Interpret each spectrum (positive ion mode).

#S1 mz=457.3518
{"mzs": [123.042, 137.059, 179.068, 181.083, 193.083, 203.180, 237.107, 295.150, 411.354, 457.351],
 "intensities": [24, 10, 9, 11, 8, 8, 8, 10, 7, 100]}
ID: Unknown. RT = 7.9 min

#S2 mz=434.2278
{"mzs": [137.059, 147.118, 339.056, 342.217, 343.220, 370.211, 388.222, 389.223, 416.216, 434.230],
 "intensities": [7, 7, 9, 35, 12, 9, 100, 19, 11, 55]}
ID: Losses from the precursor: H2O to 416.216, CH2O2 to 388.222. By mass alone: 147.118 C11H15+. RT = 3.8 min

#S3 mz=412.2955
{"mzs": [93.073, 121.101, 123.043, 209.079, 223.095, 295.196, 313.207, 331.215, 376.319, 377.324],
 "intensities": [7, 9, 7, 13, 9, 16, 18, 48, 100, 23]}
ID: Losses from the precursor: HCl to 376.319. By mass alone: 121.101 C9H13+. RT = 7.8 min

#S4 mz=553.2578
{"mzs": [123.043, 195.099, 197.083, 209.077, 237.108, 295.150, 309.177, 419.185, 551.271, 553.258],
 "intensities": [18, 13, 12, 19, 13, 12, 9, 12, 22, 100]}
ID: Unknown. RT = 8.1 min

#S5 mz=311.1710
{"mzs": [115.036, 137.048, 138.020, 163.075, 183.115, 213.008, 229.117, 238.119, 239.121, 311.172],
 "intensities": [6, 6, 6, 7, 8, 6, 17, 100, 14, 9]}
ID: Tentative composition C14H23N4O4+. This ion alone may not settle the call. RT = 0.5 min.
Peak formulas, by exact mass: 311.172 = C14H23N4O4+ precursor; 238.119 = C11H16N3O3+; 183.115 = C9H15N2O2+; 138.020 = C6H4NO3+

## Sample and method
Species: Ceratotherium simum simum
MS platform: maXis
Study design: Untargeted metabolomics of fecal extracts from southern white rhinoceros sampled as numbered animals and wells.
Extract: methanol
Method: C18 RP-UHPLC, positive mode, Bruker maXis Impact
Material: feces
Data set: SD Zoo - TheWilds - Maxis
MassIVE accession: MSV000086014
